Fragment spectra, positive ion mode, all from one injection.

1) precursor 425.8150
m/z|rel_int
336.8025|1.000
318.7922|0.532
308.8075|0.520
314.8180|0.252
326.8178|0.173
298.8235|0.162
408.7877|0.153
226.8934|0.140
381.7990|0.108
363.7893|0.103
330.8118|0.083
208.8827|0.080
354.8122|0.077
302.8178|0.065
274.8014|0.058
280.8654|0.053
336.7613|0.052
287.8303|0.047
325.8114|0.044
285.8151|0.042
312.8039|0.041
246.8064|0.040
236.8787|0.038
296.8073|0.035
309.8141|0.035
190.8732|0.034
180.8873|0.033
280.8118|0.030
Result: Likely inorganic or metal-containing ion. Confidence 0.80. It comes off at 18 s.

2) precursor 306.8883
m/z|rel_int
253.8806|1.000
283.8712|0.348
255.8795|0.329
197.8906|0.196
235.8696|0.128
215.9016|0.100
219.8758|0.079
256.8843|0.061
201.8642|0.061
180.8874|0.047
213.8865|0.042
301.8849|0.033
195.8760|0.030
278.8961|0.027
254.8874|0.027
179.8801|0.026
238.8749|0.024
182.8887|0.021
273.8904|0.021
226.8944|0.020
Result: Likely inorganic or metal-containing ion. Confidence 0.80. It comes off at 17 s.

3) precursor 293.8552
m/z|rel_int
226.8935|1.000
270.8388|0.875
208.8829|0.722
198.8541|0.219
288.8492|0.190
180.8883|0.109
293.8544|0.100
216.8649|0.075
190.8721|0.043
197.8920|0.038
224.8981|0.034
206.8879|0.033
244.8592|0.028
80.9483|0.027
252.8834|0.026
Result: Likely inorganic or metal-containing ion. Confidence 0.80. It comes off at 23 s.

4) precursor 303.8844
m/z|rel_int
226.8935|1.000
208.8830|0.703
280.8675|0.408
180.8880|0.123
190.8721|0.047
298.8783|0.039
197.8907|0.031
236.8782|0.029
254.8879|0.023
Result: Likely inorganic or metal-containing ion. Confidence 0.80. It comes off at 24 s.

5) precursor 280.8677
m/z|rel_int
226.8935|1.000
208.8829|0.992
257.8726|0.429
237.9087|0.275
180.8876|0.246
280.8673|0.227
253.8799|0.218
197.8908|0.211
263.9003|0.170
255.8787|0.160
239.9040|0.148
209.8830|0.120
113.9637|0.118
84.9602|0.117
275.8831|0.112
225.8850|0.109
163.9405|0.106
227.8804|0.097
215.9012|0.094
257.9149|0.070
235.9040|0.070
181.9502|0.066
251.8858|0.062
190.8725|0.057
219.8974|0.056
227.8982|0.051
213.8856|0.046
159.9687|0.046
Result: Likely inorganic or metal-containing ion. Confidence 0.80. It comes off at 18 s.

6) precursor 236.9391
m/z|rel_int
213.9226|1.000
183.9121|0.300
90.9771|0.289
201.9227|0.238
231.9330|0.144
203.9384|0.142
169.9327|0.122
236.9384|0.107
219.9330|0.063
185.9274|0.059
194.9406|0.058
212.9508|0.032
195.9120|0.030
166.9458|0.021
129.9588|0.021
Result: Likely inorganic or metal-containing ion. Confidence 0.80. It comes off at 17 s.

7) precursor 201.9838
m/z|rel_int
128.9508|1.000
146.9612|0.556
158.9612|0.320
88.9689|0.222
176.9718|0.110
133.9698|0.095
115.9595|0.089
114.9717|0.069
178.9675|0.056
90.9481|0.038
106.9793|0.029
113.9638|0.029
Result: Likely inorganic or metal-containing ion. Confidence 0.80. It comes off at 18 s.

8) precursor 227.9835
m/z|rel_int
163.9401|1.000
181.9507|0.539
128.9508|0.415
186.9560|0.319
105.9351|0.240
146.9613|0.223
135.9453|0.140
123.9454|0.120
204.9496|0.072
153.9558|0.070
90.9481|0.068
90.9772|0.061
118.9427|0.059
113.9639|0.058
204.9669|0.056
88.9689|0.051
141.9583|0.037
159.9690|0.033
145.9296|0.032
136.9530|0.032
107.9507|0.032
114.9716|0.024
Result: Likely inorganic or metal-containing ion. Confidence 0.80. It comes off at 18 s.

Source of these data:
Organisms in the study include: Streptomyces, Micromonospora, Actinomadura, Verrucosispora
MS platform: Q Exactive
Time: 7 days
Strain: PTE-039
Method: Q Exactive, C18, positive mode
Extract: ethyl acetate
Material: bacterial culture crude extract
Medium: medium A1
Data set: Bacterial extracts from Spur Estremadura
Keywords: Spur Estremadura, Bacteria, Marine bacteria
